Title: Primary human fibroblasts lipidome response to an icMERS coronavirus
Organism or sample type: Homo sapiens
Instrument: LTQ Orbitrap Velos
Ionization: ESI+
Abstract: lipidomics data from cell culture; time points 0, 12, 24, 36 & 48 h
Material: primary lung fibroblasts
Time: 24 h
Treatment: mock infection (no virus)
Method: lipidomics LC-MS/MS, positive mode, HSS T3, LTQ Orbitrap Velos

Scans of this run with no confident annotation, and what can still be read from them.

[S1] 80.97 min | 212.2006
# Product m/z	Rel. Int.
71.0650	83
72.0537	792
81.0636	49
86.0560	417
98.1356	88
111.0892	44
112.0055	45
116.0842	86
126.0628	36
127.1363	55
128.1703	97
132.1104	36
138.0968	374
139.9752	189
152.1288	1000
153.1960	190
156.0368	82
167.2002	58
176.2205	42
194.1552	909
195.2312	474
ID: Best ion formula, uncertain: C13H26NO+. Much of the strong signal is not assigned to this ion.

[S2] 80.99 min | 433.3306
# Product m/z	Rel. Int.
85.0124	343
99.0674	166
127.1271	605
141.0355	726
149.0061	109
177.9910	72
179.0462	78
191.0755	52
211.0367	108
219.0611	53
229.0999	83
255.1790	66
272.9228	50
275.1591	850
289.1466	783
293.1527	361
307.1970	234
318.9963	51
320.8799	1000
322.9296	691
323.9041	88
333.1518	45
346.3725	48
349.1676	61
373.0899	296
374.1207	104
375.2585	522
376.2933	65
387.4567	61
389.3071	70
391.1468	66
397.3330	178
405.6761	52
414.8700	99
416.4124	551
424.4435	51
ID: Best ion formula, uncertain: C27H45O4+. Much of the strong signal is not assigned to this ion.

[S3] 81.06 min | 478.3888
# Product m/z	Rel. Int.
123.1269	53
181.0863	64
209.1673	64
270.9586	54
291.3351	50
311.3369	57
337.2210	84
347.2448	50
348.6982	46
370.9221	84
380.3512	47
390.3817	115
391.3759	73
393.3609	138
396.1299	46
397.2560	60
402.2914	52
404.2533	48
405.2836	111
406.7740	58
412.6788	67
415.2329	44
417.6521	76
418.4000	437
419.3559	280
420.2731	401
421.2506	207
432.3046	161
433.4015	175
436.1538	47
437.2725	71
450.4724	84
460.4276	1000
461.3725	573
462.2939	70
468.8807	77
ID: Best ion formula, uncertain: C29H52NO4+. A better scan would help confirm this. Much of the strong signal is not assigned to this ion.

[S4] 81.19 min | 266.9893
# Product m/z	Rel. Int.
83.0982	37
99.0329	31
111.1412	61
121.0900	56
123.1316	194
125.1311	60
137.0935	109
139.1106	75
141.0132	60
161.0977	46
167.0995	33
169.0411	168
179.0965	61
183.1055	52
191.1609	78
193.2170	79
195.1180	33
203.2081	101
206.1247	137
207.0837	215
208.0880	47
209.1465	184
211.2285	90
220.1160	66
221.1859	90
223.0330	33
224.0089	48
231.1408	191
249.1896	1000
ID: Likely inorganic or metal-containing ion. A better scan would help confirm this.

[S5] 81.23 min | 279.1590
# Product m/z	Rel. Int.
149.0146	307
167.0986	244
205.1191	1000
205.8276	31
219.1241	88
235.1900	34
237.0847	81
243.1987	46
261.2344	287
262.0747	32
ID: The ion is C16H23O4+. A better scan would help confirm this. Much of the strong signal is not assigned to this ion.

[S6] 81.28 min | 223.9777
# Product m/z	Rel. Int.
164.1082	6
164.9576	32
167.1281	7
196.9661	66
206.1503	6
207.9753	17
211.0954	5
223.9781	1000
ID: Likely inorganic or metal-containing ion.

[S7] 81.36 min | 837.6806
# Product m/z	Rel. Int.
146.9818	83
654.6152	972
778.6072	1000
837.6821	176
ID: Probably SM 42:1;O2, C47H95N2O6P, as [M+Na]+.

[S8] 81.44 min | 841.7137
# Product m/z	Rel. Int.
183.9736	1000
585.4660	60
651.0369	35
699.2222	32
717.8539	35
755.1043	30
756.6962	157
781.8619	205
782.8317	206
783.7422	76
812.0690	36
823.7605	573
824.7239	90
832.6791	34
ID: Best ion formula, uncertain: C49H98N2O6P+. A better scan would help confirm this.

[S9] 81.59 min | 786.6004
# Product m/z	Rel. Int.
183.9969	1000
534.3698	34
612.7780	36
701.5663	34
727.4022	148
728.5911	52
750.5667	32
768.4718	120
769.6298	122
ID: Best ion formula, uncertain: C44H85NO8P+. Much of the strong signal is not assigned to this ion.

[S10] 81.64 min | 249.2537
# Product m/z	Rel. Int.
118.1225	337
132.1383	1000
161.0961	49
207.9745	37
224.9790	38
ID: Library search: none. No confident formula. Low-mass fragments fit 132.1383 C7H18NO+, 118.1225 C6H16NO+.

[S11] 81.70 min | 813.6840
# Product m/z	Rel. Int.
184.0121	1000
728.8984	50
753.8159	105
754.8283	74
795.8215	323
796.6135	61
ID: Best ion formula, uncertain: C47H94N2O6P+. A better scan would help confirm this.

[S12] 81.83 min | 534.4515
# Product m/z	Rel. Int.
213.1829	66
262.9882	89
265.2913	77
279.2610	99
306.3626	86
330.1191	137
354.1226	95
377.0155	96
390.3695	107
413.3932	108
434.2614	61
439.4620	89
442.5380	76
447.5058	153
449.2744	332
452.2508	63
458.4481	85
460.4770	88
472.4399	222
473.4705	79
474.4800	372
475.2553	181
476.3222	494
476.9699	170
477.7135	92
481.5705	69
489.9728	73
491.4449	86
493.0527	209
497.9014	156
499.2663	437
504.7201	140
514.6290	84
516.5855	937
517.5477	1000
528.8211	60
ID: Best ion formula, uncertain: C33H60NO4+. A better scan would help confirm this.

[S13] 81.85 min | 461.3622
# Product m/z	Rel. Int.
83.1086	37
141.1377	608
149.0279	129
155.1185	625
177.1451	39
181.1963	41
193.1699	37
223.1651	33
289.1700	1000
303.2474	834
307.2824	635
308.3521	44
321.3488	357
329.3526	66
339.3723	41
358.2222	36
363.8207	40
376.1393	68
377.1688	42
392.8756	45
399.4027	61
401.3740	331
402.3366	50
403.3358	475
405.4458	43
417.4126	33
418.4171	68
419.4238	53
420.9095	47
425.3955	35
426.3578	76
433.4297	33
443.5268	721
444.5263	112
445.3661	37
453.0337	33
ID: Best ion formula, uncertain: C29H49O4+. A better scan would help confirm this. Much of the strong signal is not assigned to this ion.

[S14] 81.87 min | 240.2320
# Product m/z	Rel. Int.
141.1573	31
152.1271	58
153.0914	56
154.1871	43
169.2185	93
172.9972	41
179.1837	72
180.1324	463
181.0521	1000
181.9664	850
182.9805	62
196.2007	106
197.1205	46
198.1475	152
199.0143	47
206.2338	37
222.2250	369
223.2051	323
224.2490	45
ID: Best ion formula, uncertain: C15H30NO+. Much of the strong signal is not assigned to this ion.

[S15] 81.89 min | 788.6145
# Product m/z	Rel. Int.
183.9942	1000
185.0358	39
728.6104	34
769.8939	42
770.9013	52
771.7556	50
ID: Best ion formula, uncertain: C44H87NO8P+. A better scan would help confirm this.
